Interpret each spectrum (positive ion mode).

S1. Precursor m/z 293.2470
[81.0700, 100.0%] C6H9+ | [95.0855, 91.7%] C7H11+ | [67.0546, 62.4%] C5H7+ | [109.1012, 39.2%] C8H13+ | [151.1119, 13.0%] C10H15O+ | [123.1172, 12.6%] C9H15+ | [93.0702, 12.3%] C7H9+ | [107.0852, 10.4%] C8H11+ | [83.0857, 9.1%] C6H11+ | [119.0855, 8.9%] C9H11+ | [145.1010, 8.4%] C11H13+ | [121.1011, 7.5%] C9H13+ | [173.1332, 7.2%] | [149.1323, 6.8%] C11H17+ | [137.1328, 5.7%] C10H17+ | [97.0650, 5.3%] C6H9O+ | [63.8907, 5.2%] | [56.8951, 5.0%]
Result: A weak lead: FA 18:3 methyl ester, C19H32O2, [M+H]+. Estimated probability 0.53. Retention time: 327 s.

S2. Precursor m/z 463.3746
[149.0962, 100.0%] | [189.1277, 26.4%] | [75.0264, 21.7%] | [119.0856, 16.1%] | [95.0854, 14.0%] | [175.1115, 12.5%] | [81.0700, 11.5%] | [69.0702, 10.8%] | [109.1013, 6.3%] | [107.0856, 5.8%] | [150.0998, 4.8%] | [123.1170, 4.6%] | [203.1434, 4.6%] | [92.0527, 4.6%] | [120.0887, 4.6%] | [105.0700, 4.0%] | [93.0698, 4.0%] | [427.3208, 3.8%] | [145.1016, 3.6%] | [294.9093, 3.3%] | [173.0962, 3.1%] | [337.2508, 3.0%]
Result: Fragments with one fitting formula: 149.0962 C10H13O+, 119.0856 C9H11+, 109.1013 C8H13+, 107.0856 C8H11+, 95.0854 C7H11+, 81.0700 C6H9+, 69.0702 C5H9+. Formula: undetermined. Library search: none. Retention time: 328 s.

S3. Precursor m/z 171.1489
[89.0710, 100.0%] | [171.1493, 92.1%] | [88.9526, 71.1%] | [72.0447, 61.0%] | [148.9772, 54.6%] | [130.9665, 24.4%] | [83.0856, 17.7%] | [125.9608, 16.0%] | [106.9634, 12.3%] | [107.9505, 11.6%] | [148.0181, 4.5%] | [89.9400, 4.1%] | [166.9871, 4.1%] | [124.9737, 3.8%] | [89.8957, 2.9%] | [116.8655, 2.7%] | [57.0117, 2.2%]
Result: Ion C9H19N2O+, likely [M+H]+ of C9H18N2O; structure open. Retention time: 328 s.

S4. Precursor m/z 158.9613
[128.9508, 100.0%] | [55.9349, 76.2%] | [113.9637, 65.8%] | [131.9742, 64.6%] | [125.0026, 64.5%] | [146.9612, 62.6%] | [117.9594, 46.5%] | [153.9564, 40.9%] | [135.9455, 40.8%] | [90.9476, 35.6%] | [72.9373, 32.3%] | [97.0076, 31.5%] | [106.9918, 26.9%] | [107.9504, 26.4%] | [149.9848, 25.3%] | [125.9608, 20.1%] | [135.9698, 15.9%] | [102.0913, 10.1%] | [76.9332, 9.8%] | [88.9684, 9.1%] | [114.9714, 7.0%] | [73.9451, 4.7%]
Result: Likely inorganic or metal-containing ion. Estimated probability 0.80. Retention time: 329 s.

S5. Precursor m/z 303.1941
[303.1948, 100.0%] C19H27O3+ (precursor) | [257.1897, 35.3%] C18H25O+ loss of CH2O2 | [137.0963, 28.2%] C9H13O+ | [121.1010, 28.1%] C9H13+ | [95.0856, 16.1%] C7H11+ | [149.0962, 11.4%] C10H13O+ | [139.1116, 9.6%] C9H15O+ | [239.1801, 9.1%] C18H23+ loss of CH2O2 + H2O | [81.0699, 8.5%] C6H9+ | [123.1167, 8.0%] C9H15+ | [109.1012, 7.5%] C8H13+ | [163.1125, 7.1%] C11H15O+ | [258.1939, 4.3%] | [69.0703, 4.1%] C5H9+ | [133.1012, 4.0%] C10H13+ | [256.8826, 3.9%] | [157.1010, 3.8%] C12H13+ | [67.0547, 3.1%] C5H7+ | [167.1064, 3.0%] C10H15O2+ | [107.0852, 2.8%] C8H11+ | [97.1011, 2.8%] C7H13+ | [83.0856, 2.7%] C6H11+
Result: Ion C19H27O3+, likely [M+H]+ of C19H26O3; structure open. Estimated probability 0.78. Retention time: 330 s.
Candidates for C19H26O3 [M+H]+, with the chance of each: CC1(C(=O)O)CCCC2(C)C3=CCC4CC3(CCC12)CC4=O: 0.13 | CC12CCCC3(COC1=O)C1CCC4CC1(CCC23)CC4=O: 0.10 | CC12CCCC3(OC1=O)C2CCC12CC(=O)C(CCC13C)C2: 0.05 | not listed: 0.72

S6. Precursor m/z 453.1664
[453.1666, 100.0%] C24H30KO6+ (precursor) | [109.1012, 11.8%] C8H13+ | [159.1170, 10.5%] C12H15+ | [119.0853, 9.4%] C9H11+ | [81.0702, 9.0%] C6H9+ | [145.1010, 7.8%] C11H13+ | [183.1180, 7.2%] | [93.0702, 7.1%] C7H9+ | [444.3799, 7.0%] | [149.0962, 6.9%] C10H13O+ | [143.1757, 6.5%] | [317.9052, 6.3%] | [121.1009, 6.1%] C9H13+ | [147.8350, 5.4%] | [54.0383, 4.5%]
Result: Best ion formula, uncertain: C24H30KO6+. This scan alone may not settle the call. Estimated probability 0.70. Retention time: 330 s.

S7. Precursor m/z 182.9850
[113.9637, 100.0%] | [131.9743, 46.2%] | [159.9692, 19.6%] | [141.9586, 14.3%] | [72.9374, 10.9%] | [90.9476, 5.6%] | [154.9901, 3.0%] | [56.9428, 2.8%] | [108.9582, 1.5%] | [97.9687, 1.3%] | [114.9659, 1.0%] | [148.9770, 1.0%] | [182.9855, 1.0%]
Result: Likely inorganic or metal-containing ion. Estimated probability 0.80. Retention time: 332 s.

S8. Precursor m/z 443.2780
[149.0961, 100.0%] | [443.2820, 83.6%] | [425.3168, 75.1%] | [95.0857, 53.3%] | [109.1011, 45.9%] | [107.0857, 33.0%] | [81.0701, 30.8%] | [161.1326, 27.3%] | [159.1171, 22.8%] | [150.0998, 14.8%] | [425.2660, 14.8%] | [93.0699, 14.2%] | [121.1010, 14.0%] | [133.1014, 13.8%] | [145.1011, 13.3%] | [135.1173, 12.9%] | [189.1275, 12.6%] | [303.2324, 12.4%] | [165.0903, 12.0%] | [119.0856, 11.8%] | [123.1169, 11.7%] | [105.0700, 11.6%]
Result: Fragments with one fitting formula: 161.1326 C12H17+, 159.1171 C12H15+, 149.0961 C10H13O+, 145.1011 C11H13+, 135.1173 C10H15+, 133.1014 C10H13+, 123.1169 C9H15+, 121.1010 C9H13+, 119.0856 C9H11+, 109.1011 C8H13+, 107.0857 C8H11+, 105.0700 C8H9+, 95.0857 C7H11+, 93.0699 C7H9+, 81.0701 C6H9+. Formula: undetermined. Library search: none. Retention time: 332 s.

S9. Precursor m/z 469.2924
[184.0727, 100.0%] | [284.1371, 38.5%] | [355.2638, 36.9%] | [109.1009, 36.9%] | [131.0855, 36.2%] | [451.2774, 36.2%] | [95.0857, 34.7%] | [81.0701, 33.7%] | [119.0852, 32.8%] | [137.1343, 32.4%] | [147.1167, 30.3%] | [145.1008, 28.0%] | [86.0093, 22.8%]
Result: Fragments with one fitting formula: 147.1167 C11H15+, 145.1008 C11H13+, 131.0855 C10H11+, 119.0852 C9H11+, 109.1009 C8H13+, 95.0857 C7H11+, 81.0701 C6H9+. Formula: undetermined. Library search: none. Retention time: 332 s.

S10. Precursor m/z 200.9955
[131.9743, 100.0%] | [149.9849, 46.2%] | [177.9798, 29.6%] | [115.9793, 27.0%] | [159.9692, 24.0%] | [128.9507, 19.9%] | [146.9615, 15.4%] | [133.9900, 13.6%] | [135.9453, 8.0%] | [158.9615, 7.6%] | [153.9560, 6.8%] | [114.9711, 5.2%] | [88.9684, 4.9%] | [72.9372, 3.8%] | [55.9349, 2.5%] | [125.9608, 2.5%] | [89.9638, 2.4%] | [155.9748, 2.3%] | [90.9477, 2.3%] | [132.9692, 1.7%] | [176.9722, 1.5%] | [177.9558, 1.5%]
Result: Likely inorganic or metal-containing ion. Estimated probability 0.80. Retention time: 333 s.

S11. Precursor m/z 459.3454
[149.0961, 100.0%] C10H13O+ | [441.3390, 16.5%] | [81.0700, 10.9%] C6H9+ | [109.1013, 10.2%] C8H13+ | [147.1168, 9.1%] C11H15+ | [95.0855, 8.8%] C7H11+ | [442.3357, 7.4%] | [159.1168, 7.0%] C12H15+ | [189.1275, 6.9%] C13H17O+ | [123.1167, 6.4%] C9H15+ | [107.0853, 6.2%] C8H11+ | [121.1011, 6.2%] C9H13+ | [165.0909, 5.7%] C10H13O2+ | [69.0701, 5.6%] C5H9+ | [150.0995, 5.0%] | [119.0854, 3.4%] | [145.1010, 3.2%] | [161.0961, 3.0%] | [199.1481, 2.9%] | [255.2104, 2.8%] | [423.3258, 2.7%] | [213.1630, 2.6%]
Result: Best ion formula, uncertain: C29H47O4+. Estimated probability 0.52. Retention time: 335 s.

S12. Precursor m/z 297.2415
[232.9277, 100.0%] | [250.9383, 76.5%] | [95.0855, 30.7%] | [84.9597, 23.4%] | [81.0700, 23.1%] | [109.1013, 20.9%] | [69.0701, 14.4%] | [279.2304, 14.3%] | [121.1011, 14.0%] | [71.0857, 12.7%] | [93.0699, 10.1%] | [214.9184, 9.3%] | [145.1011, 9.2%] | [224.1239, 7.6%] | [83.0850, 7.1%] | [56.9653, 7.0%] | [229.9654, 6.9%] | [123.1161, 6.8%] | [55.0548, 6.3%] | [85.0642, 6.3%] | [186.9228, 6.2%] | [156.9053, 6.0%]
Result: Ion formula C18H33O3+; adduct and structure open. Much of the strong signal is not assigned to this ion. Retention time: 336 s.

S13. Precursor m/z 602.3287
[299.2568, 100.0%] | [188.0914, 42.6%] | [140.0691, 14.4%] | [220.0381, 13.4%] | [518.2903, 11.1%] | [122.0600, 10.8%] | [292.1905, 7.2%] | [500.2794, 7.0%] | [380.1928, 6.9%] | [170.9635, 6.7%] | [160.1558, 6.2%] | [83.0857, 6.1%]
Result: Fragments with one fitting formula: 160.1558 C6H18N5+, 122.0600 C7H8NO+, 83.0857 C6H11+. Formula: undetermined. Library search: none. Retention time: 337 s.

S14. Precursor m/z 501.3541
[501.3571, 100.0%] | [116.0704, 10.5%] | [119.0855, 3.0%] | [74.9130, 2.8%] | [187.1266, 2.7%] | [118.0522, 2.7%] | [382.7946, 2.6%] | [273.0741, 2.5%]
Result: Best ion formula, uncertain: C29H50NaO5+. This ion alone may not settle the call. Retention time: 338 s.

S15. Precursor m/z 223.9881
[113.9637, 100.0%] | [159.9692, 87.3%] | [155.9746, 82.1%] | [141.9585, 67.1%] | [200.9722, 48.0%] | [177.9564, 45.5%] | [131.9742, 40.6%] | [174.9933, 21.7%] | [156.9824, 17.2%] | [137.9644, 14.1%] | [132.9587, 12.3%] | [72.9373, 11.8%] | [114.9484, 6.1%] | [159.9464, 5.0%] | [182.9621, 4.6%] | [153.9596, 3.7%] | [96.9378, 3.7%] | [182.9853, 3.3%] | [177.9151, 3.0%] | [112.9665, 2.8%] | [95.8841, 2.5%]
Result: Likely inorganic or metal-containing ion. Estimated probability 0.80. Retention time: 339 s.

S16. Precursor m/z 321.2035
[321.2035, 100.0%] C17H30NaO4+ (precursor) | [109.1012, 12.5%] C8H13+ | [95.0854, 12.2%] C7H11+ | [105.0697, 12.1%] C8H9+ | [81.0700, 10.7%] C6H9+ | [107.0855, 8.9%] C8H11+ | [121.1011, 8.3%] C9H13+ | [135.1170, 4.7%] C10H15+ | [147.1163, 4.4%] C11H15+ | [123.1172, 4.3%] C9H15+ | [91.0542, 4.2%] C7H7+ | [145.1014, 4.0%] C11H13+ | [119.0855, 3.9%] C9H11+ | [217.1947, 3.9%] C16H25+ | [93.0699, 3.7%] C7H9+ | [157.1014, 3.6%] C12H13+ | [159.1162, 3.6%] C12H15+ | [131.0853, 3.4%] C10H11+ | [279.2100, 3.1%] | [83.0857, 2.7%] C6H11+ | [161.1320, 2.4%] C12H17+ | [143.0864, 2.1%] C11H11+
Result: Best ion formula, uncertain: C17H30NaO4+. Estimated probability 0.59. Retention time: 340 s.

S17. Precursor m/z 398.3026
[357.2789, 100.0%] C24H37O2+ loss of C2H3N | [339.2683, 36.3%] C24H35O+ loss of C2H5NO | [215.1795, 20.6%] C16H23+ | [81.0700, 18.2%] C6H9+ | [195.1378, 18.0%] C12H19O2+ | [321.2574, 17.5%] C24H33+ loss of C2H7NO2 | [135.1167, 17.2%] C10H15+ | [175.1480, 13.7%] C13H19+ | [95.0855, 13.5%] C7H11+ | [189.1637, 13.2%] C14H21+ | [229.1949, 12.8%] C17H25+ | [149.1325, 12.7%] C11H17+ | [243.2105, 12.7%] C18H27+ | [107.0855, 12.2%] C8H11+ | [358.2828, 11.3%] | [121.1011, 11.1%] C9H13+ | [161.1325, 11.1%] C12H17+ | [201.1637, 10.3%] C15H21+ | [109.1011, 10.3%] C8H13+ | [147.1168, 10.2%] C11H15+ | [203.1793, 9.6%] C15H23+ | [181.1223, 8.6%] C11H17O2+
Result: Best ion formula, uncertain: C26H40NO2+. Estimated probability 0.65. Retention time: 341 s.
Candidates for C26H43NO4 [M+H-2H2O]+, with the chance of each: CC(=O)NC1CC2CC(O)CCC2(C)C2CCC3(C)C(C(C)CCC(=O)O)CCC3C12: 0.10 | CC(=O)NC1CCC2(C)C(C1)CC(O)C1C2CCC2(C)C(C(C)CCC(=O)O)CCC12 (in silico): 0.07 | not listed: 0.83

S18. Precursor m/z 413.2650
[413.2640, 100.0%] C24H38NaO4+ (precursor) | [395.2943, 16.5%] | [95.0853, 13.4%] C7H11+ | [81.0699, 12.8%] C6H9+ | [355.2648, 7.8%] | [377.2834, 6.1%] | [107.0856, 5.3%] C8H11+ | [93.0696, 4.1%] C7H9+ | [145.1009, 3.9%] C11H13+ | [173.0970, 3.8%] C12H13O+ | [133.1007, 3.5%] C10H13+ | [121.1013, 3.5%] C9H13+ | [69.0701, 3.5%] C5H9+ | [157.1015, 3.3%] C12H13+ | [76.0816, 3.2%] | [110.8679, 3.1%] | [216.0078, 2.9%] | [61.8980, 2.7%]
Result: Best ion formula, uncertain: C24H38NaO4+. This scan alone may not settle the call. Estimated probability 0.80. Retention time: 345 s.
Candidates for C24H38O4 [M+Na]+, with the chance of each: 3a,7k-chenodeoxy-cholic-acid, CC(CCC(=O)O)C1CCC2C3C(=O)CC4CC(O)CCC4(C)C3CCC12C: 0.23 | 3beta,6beta-Dihydroxychol-4-en-24-oic Acid, CC(CCC(=O)O)C1CCC2C3CC(O)C4=CC(O)CCC4(C)C3CCC12C: 0.03 | not listed: 0.74

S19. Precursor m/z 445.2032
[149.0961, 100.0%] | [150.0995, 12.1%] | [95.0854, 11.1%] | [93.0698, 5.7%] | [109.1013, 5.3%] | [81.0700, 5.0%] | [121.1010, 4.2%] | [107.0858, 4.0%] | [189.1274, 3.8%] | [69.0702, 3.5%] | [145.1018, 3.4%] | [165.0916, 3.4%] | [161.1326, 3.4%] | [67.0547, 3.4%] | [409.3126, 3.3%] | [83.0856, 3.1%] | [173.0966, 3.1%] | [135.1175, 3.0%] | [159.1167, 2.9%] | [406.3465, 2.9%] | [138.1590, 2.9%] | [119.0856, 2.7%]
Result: Fragments with one fitting formula: 149.0961 C10H13O+, 109.1013 C8H13+, 95.0854 C7H11+, 93.0698 C7H9+, 81.0700 C6H9+. Formula: undetermined. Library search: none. Retention time: 346 s.

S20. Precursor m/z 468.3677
[397.3105, 100.0%] C27H41O2+ loss of H9NO3 | [415.3245, 39.4%] | [145.1006, 13.1%] C11H13+ | [297.2409, 12.1%] | [107.0857, 11.9%] C8H11+ | [81.0700, 11.4%] C6H9+ | [95.0857, 9.9%] C7H11+ | [213.1638, 8.7%] C16H21+ | [159.1169, 8.3%] C12H15+ | [105.0696, 8.1%] C8H9+ | [398.3128, 8.0%] | [147.1161, 7.3%] C11H15+ | [133.1009, 6.6%] C10H13+ | [214.0705, 6.5%] C9H12NO5+ | [109.1012, 6.3%] C8H13+ | [339.8063, 6.3%] | [263.2494, 5.6%] | [159.9218, 5.3%] | [55.0025, 4.1%]
Result: [M+NH4]+ of C27H46O5; probably trihydroxycholestanoic acid, CC(CCCC(C)C1CCC2C3C(O)CC4CC(O)CCC4(C)C3CC(O)C12C)C(=O)O or a near isomer. Class: Steroids and steroid derivatives. Estimated probability 0.87. Retention time: 347 s.
Candidates for C27H46O5 [M+NH4]+, with the chance of each: trihydroxycholestanoic acid, CC(CCCC(C)C1CCC2C3C(O)CC4CC(O)CCC4(C)C3CC(O)C12C)C(=O)O: 0.49 | CC(CCCC(C)C1CC(O)C2C3C(O)CC4CC(O)CCC4(C)C3CCC12C)C(=O)O: 0.08 | CC(CCCC(C)C1C(O)CC2C3C(O)CC4CC(O)CCC4(C)C3CCC21C)C(=O)O: 0.08 | CCCC1C(O)C2C(CC(O)C3(C)C(C(C)CCC(=O)O)CCC23)C2(C)CCC(O)CC12: 0.06 | CCC1C(O)C2C(CC(O)C3(C)C(C(C)CC(C)C(=O)O)CCC23)C2(C)CCC(O)CC12: 0.04 | not listed: 0.25

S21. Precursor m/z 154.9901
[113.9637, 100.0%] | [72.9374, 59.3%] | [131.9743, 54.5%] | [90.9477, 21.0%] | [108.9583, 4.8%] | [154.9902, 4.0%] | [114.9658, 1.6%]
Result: Likely inorganic or metal-containing ion. Estimated probability 0.80. Retention time: 348 s.

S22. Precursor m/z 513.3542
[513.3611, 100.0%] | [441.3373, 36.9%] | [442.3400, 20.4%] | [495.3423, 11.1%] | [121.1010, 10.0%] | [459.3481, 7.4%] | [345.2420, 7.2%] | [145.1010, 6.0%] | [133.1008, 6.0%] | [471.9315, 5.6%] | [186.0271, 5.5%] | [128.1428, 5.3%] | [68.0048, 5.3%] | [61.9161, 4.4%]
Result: Fragments with one fitting formula: 145.1010 C11H13+, 133.1008 C10H13+, 128.1428 C8H18N+, 121.1010 C9H13+. Formula: undetermined. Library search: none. Retention time: 348 s.

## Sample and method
Sample origin: Rattus norvegicus
Instrument: maXis
Run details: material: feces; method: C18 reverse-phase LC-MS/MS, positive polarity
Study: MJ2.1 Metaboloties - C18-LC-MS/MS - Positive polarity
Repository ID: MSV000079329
